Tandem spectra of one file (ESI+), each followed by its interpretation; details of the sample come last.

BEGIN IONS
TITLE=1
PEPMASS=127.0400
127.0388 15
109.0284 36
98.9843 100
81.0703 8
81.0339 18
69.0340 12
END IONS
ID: Composition C6H7O3+; not identified further. Some main peaks are unassigned, so the spectrum may be mixed. Observed at 3.1 min.

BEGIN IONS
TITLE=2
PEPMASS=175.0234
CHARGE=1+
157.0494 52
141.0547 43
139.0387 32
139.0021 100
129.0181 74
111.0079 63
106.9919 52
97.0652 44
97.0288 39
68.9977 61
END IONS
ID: C6H7O6+; most likely C6H6O6 as [M+H]+. No structure assigned. Observed at 3.1 min.

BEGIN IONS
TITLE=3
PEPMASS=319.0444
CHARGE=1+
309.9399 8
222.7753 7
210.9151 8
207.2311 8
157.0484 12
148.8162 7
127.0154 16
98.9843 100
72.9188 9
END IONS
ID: Likely inorganic or metal-containing ion. (p = 0.65). Observed at 3.1 min.

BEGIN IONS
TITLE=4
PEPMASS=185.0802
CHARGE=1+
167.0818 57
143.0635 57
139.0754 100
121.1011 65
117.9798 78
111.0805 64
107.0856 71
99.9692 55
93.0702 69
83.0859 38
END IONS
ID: Composition C9H13O4+; not identified further. This scan alone may not settle the call. Observed at 3.1 min.

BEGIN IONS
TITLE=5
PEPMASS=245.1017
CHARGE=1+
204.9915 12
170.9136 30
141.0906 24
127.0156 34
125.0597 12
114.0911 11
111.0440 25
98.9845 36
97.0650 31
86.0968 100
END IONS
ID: Low-mass fragments fit 125.0597 C7H9O2+, 114.0911 C6H12NO+, 111.0440 C6H7O2+, 97.0650 C6H9O+, 86.0968 C5H12N+. Often a marker: 86.0968 (leucine or isoleucine immonium); isomers are possible. Observed at 3.1 min.

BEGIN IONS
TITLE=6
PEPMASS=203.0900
203.0908 65 precursor
157.0494 29 C7H9O4+ loss of C2H6O
139.0754 16 C8H11O2+ loss of CH2O2 + H2O
133.0496 19 C5H9O4+ loss of C4H6O
129.0545 37 C6H9O3+ loss of C3H6O2
129.0188 12 C5H5O4+ loss of C4H10O
111.0442 100 C6H7O2+ loss of C3H8O3
101.0599 63 C5H9O2+
98.9842 22
83.0496 42 C5H7O+
END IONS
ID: Tentative composition C9H15O5+. This spectrum alone may not be enough to confirm it. (p = 0.69). Observed at 3.3 min.

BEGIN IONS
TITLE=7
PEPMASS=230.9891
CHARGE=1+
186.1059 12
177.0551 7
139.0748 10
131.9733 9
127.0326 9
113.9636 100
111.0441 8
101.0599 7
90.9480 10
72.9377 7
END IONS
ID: Composition C6H8KO7+; not identified further. Another ion of the same compound would help confirm this. Some main peaks are unassigned, so the spectrum may be mixed. Observed at 3.3 min.

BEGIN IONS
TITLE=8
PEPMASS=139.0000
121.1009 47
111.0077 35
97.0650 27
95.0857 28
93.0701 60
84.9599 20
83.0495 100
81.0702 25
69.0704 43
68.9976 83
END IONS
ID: Tentative composition C6H3O4+. Some main peaks are unassigned, so the spectrum may be mixed. Observed at 3.3 min.

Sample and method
Organisms in the study include: Bacteria, Fungi
Acquired on: Q Exactive Plus
Material: building material coupon swab
Setting: high humidity chamber (94% relative humidity)
Study: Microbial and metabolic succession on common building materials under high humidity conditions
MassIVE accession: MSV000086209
